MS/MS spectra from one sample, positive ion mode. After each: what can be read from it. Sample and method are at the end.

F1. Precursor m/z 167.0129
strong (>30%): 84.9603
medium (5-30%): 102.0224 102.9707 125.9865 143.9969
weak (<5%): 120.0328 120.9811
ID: Likely inorganic or metal-containing ion. Estimated probability 0.80. Eluted at 0.7 min. Collision energy 20.

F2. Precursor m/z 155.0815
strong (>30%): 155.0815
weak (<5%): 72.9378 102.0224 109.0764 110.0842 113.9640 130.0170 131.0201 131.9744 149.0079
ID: Likely formula C7H10N2O2 ([M+H]+, ion C7H11N2O2+). Eluted at 0.7 min. Collision energy 20.

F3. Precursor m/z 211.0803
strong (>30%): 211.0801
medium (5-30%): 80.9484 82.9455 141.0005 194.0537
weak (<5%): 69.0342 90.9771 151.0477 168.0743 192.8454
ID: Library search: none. No confident formula. Precursor loses NH3 to 194.0537, HNCO to 168.0743. Eluted at 0.8 min. Collision energy 20.

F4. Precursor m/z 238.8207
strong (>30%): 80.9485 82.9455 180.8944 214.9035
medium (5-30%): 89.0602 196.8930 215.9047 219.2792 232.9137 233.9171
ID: Likely inorganic or metal-containing ion. Estimated probability 0.80. The spectrum may be mixed. Eluted at 0.8 min. Collision energy 20.

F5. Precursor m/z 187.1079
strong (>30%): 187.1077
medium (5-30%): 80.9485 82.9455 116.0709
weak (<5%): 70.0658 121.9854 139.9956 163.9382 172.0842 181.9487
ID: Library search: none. No confident formula. Eluted at 0.8 min. Collision energy 20.

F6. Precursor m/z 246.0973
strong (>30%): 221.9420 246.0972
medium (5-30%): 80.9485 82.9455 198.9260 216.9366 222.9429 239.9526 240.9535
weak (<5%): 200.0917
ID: The ion is C10H16NO6+. This scan alone may not settle the call. The spectrum may be mixed. Eluted at 0.8 min. Collision energy 20.

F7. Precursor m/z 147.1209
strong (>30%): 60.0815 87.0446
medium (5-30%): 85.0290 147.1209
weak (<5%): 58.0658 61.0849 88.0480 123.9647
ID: [M]+ of C7H16NO2; best candidate, uncertain: Acetylcholine, CC(=O)OCC[N+](C)(C)C. The selected precursor is its M+1 isotope peak. Estimated probability 0.66. Eluted at 0.8 min. Collision energy 20.

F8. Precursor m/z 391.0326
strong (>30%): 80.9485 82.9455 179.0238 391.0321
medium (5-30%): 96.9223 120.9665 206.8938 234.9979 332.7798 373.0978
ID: Likely inorganic or metal-containing ion. Estimated probability 0.65. The spectrum may be mixed. Eluted at 0.8 min. Collision energy 20.

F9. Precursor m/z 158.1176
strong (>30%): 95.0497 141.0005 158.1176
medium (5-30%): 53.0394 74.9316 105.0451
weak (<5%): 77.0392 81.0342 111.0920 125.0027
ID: The ion is C8H16NO2+. This ion alone may not settle the call. The spectrum may be mixed. Eluted at 0.8 min. Collision energy 20.

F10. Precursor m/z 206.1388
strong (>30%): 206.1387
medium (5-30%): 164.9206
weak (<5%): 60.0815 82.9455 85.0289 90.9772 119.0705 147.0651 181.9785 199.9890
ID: Best ion formula, uncertain: C9H20NO4+. The spectrum may be mixed. Eluted at 0.8 min. Collision energy 20.

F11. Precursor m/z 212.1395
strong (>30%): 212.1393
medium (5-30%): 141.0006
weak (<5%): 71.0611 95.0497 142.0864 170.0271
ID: The ion is C10H18N3O2+. This scan alone may not settle the call. Eluted at 0.8 min. Collision energy 20.

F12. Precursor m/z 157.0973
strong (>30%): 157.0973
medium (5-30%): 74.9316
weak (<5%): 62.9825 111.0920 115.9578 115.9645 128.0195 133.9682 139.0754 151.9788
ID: Best ion formula, uncertain: C7H13N2O2+. The call may need more than this one scan. Eluted at 0.8 min. Collision energy 20.

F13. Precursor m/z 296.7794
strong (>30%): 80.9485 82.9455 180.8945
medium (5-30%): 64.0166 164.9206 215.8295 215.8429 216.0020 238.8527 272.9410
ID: Likely inorganic or metal-containing ion. Estimated probability 0.80. The spectrum may be mixed. Eluted at 0.9 min. Collision energy 20.

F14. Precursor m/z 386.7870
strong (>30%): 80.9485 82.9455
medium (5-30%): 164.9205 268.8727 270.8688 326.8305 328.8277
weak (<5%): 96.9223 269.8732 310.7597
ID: Likely inorganic or metal-containing ion. Estimated probability 0.80. Eluted at 0.9 min. Collision energy 20.

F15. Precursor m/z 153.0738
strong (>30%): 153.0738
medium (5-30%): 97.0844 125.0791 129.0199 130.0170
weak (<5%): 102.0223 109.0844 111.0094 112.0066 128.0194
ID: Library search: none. No confident formula. Precursor loses CO to 125.0791, CO2 to 109.0844. Eluted at 0.9 min. Collision energy 20.

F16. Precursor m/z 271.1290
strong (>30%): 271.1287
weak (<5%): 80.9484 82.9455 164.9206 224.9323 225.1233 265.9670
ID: The ion is C12H19N2O5+. This scan alone may not settle the call. Eluted at 0.9 min. Collision energy 20.

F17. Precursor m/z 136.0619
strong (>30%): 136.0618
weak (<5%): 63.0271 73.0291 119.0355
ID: The ion is C5H6N5+. This scan alone may not settle the call. Eluted at 0.9 min. Collision energy 20.

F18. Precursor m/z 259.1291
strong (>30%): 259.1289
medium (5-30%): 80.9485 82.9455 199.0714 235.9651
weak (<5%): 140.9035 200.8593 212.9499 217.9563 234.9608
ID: Best ion formula, uncertain: C11H19N2O5+. The call may need more than this one scan. The spectrum may be mixed. Eluted at 0.9 min. Collision energy 20.

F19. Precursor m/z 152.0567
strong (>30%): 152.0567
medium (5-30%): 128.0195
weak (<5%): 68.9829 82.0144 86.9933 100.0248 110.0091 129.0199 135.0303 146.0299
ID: The ion is C5H6N5O+. This scan alone may not settle the call. Eluted at 0.9 min. Collision energy 20.

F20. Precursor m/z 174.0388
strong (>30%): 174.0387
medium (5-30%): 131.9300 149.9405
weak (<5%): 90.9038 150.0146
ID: The ion is C5H5N5NaO+. This ion alone may not settle the call. Eluted at 0.9 min. Collision energy 20.

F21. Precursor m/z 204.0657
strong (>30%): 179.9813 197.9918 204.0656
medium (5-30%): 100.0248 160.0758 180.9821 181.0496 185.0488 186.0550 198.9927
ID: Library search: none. No confident formula. Precursor loses H2O to 186.0550. Eluted at 0.9 min. Collision energy 20.

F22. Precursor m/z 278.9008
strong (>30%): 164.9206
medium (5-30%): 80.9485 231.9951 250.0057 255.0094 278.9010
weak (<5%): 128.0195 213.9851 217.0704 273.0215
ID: Likely inorganic or metal-containing ion. Estimated probability 0.80. Eluted at 0.9 min. Collision energy 20.

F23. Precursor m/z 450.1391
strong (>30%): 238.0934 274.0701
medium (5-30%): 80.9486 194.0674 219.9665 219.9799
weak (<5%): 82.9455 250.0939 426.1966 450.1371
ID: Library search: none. No confident formula. Eluted at 1.0 min. Collision energy 20.

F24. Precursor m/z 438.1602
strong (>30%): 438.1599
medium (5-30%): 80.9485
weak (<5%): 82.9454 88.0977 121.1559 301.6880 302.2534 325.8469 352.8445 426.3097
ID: Best ion formula, uncertain: C16H25N5NaO8+. This ion alone may not settle the call. Eluted at 1.0 min. Collision energy 20.

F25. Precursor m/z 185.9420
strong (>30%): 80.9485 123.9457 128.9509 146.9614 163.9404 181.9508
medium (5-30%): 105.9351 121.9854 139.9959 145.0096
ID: Likely inorganic or metal-containing ion. Estimated probability 0.80. The spectrum may be mixed. Eluted at 1.0 min. Collision energy 20.

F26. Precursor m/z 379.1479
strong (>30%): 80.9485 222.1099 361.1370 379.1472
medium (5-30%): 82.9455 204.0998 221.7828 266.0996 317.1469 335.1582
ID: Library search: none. No confident formula. Precursor loses H2O to 361.1370, CO2 to 335.1582. Eluted at 1.0 min. Collision energy 20.

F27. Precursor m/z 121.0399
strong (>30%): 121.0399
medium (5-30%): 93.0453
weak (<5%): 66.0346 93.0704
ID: Likely formula C6H4N2O ([M+H]+, ion C6H5N2O+). Estimated probability 0.85. Eluted at 1.0 min. Collision energy 20.
Peak assignments: m/z 121.0399 C6H5N2O+ (precursor); m/z 93.0453 C5H5N2+ loss of CO; m/z 66.0346 C4H4N+ loss of C2HNO

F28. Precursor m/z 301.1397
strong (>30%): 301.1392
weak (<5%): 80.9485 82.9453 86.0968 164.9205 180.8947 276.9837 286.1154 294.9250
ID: The ion is C13H21N2O6+. This scan alone may not settle the call. Eluted at 1.0 min. Collision energy 20.

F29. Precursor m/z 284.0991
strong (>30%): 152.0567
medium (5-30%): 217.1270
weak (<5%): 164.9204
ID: Likely formula C10H13N5O5 ([M+H]+, ion C10H14N5O5+). Estimated probability 0.74. Eluted at 1.1 min. Collision energy 20.
Structure candidates for C10H13N5O5 [M+H]+, most likely first: 37% Guanosine, Nc1nc2c(ncn2C2OC(CO)C(O)C2O)c(=O)[nH]1; 6% Crotonoside, Nc1nc(O)nc2c1ncn2C1OC(CO)C(O)C1O; 3% 7-beta-Ribofuranosylguanine, Nc1nc2ncn(C3OC(CO)C(O)C3O)c2c(=O)[nH]1; 54% not listed
Peak assignments: m/z 152.0567 C5H6N5O+

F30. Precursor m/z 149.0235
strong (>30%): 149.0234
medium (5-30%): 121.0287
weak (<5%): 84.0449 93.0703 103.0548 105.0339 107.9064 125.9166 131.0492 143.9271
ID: The ion is C8H5O3+. The spectrum may be mixed. Eluted at 1.1 min. Collision energy 20.

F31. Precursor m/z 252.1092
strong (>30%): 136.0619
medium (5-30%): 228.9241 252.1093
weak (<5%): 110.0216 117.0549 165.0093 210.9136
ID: Tentatively Deoxyadenosine, Nc1ncnc2c1ncn2C1CC(O)C(CO)O1 or a related isomer (C10H13N5O3, [M+H]+). Estimated probability 0.53. Eluted at 1.2 min. Collision energy 20.
Structure candidates for C10H13N5O3 [M+H]+, most likely first: 20% Deoxyadenosine, Nc1ncnc2c1ncn2C1CC(O)C(CO)O1; 80% not listed
Peak assignments: m/z 252.1093 C10H14N5O3+ (precursor); m/z 136.0619 C5H6N5+

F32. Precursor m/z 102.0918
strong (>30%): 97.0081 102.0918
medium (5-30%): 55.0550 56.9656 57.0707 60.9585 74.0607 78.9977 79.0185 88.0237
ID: The ion is C5H12NO+. The spectrum may be mixed. Eluted at 1.2 min. Collision energy 20.

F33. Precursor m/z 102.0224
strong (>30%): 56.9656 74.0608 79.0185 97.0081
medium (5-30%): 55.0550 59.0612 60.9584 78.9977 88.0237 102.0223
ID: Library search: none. No confident formula. Precursor loses C2H7N to 56.9656. The spectrum may be mixed. Eluted at 1.2 min. Collision energy 20.

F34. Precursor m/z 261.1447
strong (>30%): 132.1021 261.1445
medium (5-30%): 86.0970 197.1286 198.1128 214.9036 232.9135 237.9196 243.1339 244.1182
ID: Tentatively 2-[[(4S)-4-amino-4-carboxybutanoyl]amino]hexanoic acid, CCCCC(NC(=O)CCC(N)C(=O)O)C(=O)O or a related isomer (C11H20N2O5, [M+H]+). Estimated probability 0.53. Eluted at 1.3 min. Collision energy 20.
Peak assignments: m/z 261.1445 C11H21N2O5+ (precursor); m/z 244.1182 C11H18NO5+ loss of NH3; m/z 243.1339 C11H19N2O4+ loss of H2O; m/z 198.1128 C10H16NO3+ loss of CH5NO2; m/z 197.1286 C10H17N2O2+ loss of CH2O2 + H2O; m/z 132.1021 C6H14NO2+; m/z 86.0970 C5H12N+

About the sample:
MS platform: Thermo Q Exactive HF hybrid Orbitrap
Run type: pooled QC
This injection: material: Phytoplankton
Title: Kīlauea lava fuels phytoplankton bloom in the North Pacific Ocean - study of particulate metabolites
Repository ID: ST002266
